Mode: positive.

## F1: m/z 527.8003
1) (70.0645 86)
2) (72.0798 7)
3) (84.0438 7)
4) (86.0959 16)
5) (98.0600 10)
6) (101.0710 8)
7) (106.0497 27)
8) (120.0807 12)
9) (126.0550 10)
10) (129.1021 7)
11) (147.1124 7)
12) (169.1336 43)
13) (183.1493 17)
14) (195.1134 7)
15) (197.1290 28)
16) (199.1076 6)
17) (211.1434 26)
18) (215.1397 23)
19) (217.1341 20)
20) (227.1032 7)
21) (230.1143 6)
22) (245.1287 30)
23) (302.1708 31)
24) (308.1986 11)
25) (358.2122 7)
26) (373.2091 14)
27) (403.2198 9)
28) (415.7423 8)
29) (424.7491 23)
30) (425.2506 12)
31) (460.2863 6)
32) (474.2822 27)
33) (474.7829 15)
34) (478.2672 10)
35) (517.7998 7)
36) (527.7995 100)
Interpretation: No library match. No confident formula. Low-mass fragments fit 169.1336 C9H17N2O+, 147.1124 C6H15N2O2+, 129.1021 C6H13N2O+, 126.0550 C6H8NO2+, 120.0807 C8H10N+, 106.0497 C3H8NO3+, 101.0710 C4H9N2O+, 98.0600 C5H8NO+, 86.0959 C5H12N+, 84.0438 C4H6NO+, 70.0645 C4H8N+. Retention 5.0 min.

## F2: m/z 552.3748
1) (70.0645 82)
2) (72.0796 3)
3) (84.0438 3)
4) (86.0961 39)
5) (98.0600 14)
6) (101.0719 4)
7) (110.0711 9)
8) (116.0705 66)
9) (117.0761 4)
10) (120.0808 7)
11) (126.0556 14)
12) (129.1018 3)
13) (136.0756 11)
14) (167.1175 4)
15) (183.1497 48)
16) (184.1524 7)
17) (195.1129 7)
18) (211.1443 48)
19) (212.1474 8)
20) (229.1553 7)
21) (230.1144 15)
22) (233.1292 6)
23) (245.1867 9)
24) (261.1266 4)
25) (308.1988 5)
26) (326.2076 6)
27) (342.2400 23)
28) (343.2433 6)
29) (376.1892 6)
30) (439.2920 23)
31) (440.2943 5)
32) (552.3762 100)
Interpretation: C28H50N5O6+; most likely C28H49N5O6 as [M+H]+. No structure assigned. This scan alone may not settle the call. Retention 5.9 min.
Peaks: 552.3762 C28H50N5O6+ precursor | 439.2920 C22H39N4O5+ | 326.2076 C16H28N3O4+ | 261.1266 C19H17O+ | 233.1292 C13H17N2O2+ | 229.1553 C11H21N2O3+ | 211.1443 C11H19N2O2+ | 195.1129 C10H15N2O2+ | 183.1497 C10H19N2O+ | 167.1175 C9H15N2O+ | 136.0756 C8H10NO+ | 126.0556 C6H8NO2+ | 120.0808 C8H10N+ | 116.0705 C5H10NO2+ | 110.0711 C5H8N3+ | 98.0600 C5H8NO+ | 86.0961 C5H12N+ | 70.0645 C4H8N+
Chance of each structure for C28H49N5O6 [M+H]+: 0.10 CC(C)CC(N)C(=O)N1CCCC1C(=O)N1CCCC1C(=O)NC(CC(C)C)C(=O)NC(CC(C)C)C(=O)O | 0.08 CCC(C)C(N)C(=O)N1CCCC1C(=O)NC(C(=O)N1CCCC1C(=O)NC(C(=O)O)C(C)CC)C(C)CC (in silico) | 0.82 something else

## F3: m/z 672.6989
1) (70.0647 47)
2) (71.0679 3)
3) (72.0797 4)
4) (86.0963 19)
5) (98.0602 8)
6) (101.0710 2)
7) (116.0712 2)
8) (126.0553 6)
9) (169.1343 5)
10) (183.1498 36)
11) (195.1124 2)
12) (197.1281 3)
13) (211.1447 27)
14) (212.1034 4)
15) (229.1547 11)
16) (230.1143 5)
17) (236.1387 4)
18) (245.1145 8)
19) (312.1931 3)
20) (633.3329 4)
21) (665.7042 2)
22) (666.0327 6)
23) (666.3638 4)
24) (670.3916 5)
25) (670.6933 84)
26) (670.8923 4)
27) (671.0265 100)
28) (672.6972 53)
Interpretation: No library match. No confident formula. Low-mass fragments fit 126.0553 C6H8NO2+, 98.0602 C5H8NO+, 86.0963 C5H12N+, 70.0647 C4H8N+. Retention 7.5 min.

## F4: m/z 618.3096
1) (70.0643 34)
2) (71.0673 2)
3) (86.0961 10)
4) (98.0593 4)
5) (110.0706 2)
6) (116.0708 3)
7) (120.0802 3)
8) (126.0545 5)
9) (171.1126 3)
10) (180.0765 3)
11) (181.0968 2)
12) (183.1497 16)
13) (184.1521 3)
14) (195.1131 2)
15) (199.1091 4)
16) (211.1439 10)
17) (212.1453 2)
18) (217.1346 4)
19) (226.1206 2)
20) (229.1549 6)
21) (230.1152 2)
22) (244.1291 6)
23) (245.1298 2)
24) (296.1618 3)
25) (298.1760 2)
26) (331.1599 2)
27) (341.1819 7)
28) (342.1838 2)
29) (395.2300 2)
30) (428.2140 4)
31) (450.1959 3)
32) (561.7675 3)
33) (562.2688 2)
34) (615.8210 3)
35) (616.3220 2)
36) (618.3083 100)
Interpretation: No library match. No confident formula. Low-mass fragments fit 171.1126 C8H15N2O2+, 126.0545 C6H8NO2+, 120.0802 C8H10N+, 116.0708 C5H10NO2+, 86.0961 C5H12N+. Retention 5.8 min.

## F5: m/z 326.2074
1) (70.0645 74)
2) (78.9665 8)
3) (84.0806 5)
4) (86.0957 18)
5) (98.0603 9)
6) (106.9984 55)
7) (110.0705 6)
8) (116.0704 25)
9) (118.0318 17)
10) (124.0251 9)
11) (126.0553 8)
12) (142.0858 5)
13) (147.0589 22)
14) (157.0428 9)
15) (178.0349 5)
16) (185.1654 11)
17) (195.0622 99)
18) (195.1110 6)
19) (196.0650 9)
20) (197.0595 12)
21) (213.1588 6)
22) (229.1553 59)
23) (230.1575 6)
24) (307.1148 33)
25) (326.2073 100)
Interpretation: C16H28N3O4+; most likely C16H27N3O4 as [M+H]+. No structure assigned. Retention 4.7 min.

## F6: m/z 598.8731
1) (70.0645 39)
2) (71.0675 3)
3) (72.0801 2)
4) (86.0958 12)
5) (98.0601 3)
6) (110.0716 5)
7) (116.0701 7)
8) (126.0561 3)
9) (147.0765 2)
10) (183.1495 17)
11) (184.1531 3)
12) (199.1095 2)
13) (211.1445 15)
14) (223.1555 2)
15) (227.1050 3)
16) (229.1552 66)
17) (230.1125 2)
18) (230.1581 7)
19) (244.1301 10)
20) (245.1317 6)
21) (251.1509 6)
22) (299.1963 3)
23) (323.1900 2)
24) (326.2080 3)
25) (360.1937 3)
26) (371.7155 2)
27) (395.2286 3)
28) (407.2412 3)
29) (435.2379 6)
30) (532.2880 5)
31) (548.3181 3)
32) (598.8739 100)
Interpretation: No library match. No confident formula. Low-mass fragments fit 116.0701 C5H10NO2+, 86.0958 C5H12N+, 70.0645 C4H8N+. Retention 7.0 min.

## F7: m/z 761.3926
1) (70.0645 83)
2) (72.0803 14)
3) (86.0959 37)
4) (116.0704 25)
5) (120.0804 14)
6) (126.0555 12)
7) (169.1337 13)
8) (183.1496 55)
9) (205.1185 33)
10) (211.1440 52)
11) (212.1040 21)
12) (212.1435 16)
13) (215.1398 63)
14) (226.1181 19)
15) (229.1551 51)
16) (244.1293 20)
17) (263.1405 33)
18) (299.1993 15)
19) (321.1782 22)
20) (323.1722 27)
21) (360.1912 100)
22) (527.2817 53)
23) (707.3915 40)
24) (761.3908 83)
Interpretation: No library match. No confident formula. Low-mass fragments fit 169.1337 C9H17N2O+, 126.0555 C6H8NO2+, 120.0804 C8H10N+, 116.0704 C5H10NO2+, 86.0959 C5H12N+, 72.0803 C4H10N+, 70.0645 C4H8N+. Retention 7.1 min.

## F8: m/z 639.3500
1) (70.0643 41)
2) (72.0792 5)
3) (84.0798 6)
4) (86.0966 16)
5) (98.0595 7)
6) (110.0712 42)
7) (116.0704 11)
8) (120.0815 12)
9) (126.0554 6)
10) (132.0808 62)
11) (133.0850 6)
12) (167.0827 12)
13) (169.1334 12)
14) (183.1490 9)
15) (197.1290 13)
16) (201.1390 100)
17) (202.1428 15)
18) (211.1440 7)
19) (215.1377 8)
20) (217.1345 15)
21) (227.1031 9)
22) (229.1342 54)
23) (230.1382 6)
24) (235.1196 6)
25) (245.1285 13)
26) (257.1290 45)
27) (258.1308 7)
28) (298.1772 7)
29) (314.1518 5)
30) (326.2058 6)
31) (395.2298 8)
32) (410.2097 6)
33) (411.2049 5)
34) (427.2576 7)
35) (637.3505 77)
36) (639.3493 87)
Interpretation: Best ion formula, uncertain: C33H47N6O7+. Retention 6.0 min.
Peaks: 639.3493 C33H47N6O7+ precursor | 427.2576 C25H35N2O4+ | 257.1290 C15H17N2O2+ | 245.1285 C14H17N2O2+ | 229.1342 C14H17N2O+ | 211.1440 C11H19N2O2+ | 201.1390 C13H17N2+ | 197.1290 C10H17N2O2+ | 183.1490 C10H19N2O+ | 169.1334 C9H17N2O+ | 132.0808 C9H10N+ | 126.0554 C6H8NO2+ | 120.0815 C8H10N+ | 116.0704 C5H10NO2+ | 110.0712 C5H8N3+ | 98.0595 C5H8NO+ | 86.0966 C5H12N+ | 84.0798 C5H10N+ | 70.0643 C4H8N+

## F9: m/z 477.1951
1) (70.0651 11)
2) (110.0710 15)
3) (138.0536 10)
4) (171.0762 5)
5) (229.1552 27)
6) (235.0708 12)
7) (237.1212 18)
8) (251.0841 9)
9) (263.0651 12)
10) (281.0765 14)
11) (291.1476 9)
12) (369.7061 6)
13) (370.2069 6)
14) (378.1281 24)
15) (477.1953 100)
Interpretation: C20H30N4NaO8+; most likely C20H30N4O8 as [M+Na]+. No structure assigned. Retention 3.0 min.
Peaks: 477.1953 C20H30N4NaO8+ precursor | 291.1476 C17H20N2NaO+ | 281.0765 C12H13N2O6+ | 263.0651 C12H11N2O5+ | 251.0841 C6H16N2NaO7+ | 237.1212 C10H18N2NaO3+ | 235.0708 C11H11N2O4+ | 171.0762 C7H11N2O3+ | 138.0536 C5H6N4O+• | 110.0710 C5H8N3+ | 70.0651 C4H8N+
Chance of each structure for C20H30N4O8 [M+Na]+: 0.15 CC(C)C(NC(=O)C1CCCN1C(=O)C(CCC(=O)O)NC(=O)C1CCC(=O)N1)C(=O)O (in silico) | 0.85 something else

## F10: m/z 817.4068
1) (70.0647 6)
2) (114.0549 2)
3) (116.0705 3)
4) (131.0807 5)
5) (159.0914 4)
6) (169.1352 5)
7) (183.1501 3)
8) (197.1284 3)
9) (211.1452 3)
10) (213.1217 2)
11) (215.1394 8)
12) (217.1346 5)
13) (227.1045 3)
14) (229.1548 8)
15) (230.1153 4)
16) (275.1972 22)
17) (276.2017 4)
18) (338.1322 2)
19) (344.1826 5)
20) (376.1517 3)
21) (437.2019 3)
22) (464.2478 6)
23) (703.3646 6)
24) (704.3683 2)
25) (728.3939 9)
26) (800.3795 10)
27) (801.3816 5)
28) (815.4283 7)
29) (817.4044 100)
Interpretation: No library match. No confident formula. Precursor loses NH3 to 800.3795. Low-mass fragments fit 159.0914 C10H11N2+, 116.0705 C5H10NO2+, 114.0549 C5H8NO2+, 70.0647 C4H8N+. Retention 5.9 min.

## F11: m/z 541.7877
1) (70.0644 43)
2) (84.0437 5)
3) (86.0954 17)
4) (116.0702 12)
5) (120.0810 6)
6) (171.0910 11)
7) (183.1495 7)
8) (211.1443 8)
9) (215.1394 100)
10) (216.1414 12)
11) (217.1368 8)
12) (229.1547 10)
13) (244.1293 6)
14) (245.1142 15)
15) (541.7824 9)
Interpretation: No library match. No confident formula. Low-mass fragments fit 171.0910 C11H11N2+, 120.0810 C8H10N+, 116.0702 C5H10NO2+, 84.0437 C4H6NO+, 70.0644 C4H8N+. Retention 6.8 min.

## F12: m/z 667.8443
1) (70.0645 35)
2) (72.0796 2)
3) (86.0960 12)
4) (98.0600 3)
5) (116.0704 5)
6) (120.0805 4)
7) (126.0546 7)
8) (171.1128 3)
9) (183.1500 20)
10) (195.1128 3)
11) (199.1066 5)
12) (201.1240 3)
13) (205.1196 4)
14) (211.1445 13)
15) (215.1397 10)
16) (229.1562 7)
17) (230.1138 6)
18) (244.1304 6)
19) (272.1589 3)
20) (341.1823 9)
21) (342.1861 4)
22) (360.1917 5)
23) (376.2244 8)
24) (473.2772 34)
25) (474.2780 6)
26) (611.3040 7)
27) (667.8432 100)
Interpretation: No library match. No confident formula. Low-mass fragments fit 171.1128 C8H15N2O2+, 126.0546 C6H8NO2+, 120.0805 C8H10N+, 116.0704 C5H10NO2+, 98.0600 C5H8NO+, 86.0960 C5H12N+, 70.0645 C4H8N+. Retention 6.7 min.

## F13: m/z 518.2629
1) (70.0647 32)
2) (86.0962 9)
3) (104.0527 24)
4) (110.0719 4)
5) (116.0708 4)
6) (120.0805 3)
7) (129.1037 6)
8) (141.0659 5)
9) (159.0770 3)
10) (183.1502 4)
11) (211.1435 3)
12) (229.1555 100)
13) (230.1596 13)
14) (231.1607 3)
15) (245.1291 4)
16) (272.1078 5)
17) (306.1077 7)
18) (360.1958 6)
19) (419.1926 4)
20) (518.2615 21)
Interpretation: C22H40N5O7S+; most likely C22H39N5O7S as [M+H]+. No structure assigned. Retention 4.4 min.

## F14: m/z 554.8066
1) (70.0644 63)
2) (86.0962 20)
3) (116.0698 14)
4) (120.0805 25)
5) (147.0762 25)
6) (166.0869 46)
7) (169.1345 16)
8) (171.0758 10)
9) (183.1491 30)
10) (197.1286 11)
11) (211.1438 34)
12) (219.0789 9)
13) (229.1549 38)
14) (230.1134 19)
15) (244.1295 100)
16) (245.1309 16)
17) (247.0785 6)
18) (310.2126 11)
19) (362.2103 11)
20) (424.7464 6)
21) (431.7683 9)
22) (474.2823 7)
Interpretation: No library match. No confident formula. Low-mass fragments fit 171.0758 C7H11N2O3+, 147.0762 C5H11N2O3+, 120.0805 C8H10N+, 86.0962 C5H12N+. Retention 6.6 min.

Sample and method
Sample origin: Burkholderia
MS platform: impact
Preparation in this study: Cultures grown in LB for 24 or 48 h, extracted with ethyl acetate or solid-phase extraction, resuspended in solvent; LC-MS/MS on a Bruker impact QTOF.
Strain: Burkholderia dolosa AU0645
Time: 48 h
Medium: LB
Extract: solid-phase extraction
Dataset: Burkholderia trimethoprim LB
Tags: Burkholderia, Trimethoprim
